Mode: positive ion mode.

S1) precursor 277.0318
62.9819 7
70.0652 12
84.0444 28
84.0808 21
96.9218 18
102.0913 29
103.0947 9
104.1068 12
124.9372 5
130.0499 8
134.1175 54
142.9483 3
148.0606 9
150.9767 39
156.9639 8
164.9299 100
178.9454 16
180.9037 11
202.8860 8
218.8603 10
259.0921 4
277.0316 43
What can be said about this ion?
Reads as inorganic or metal-containing ion. Estimated probability 0.80. Retention 19 s.

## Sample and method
Organism or sample type: Mus musculus
Mass spectrometer: Q Exactive
Preparation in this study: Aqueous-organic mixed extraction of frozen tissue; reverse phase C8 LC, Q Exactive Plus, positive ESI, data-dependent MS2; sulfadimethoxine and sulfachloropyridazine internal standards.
Time: 89 days post infection
Treatment: uninfected control
Setting: 2.5 cm from anus
Method: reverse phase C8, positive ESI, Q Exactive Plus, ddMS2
Material: large intestine tissue
Health: healthy
Study: Mice GIMap Large-Intestine Positive
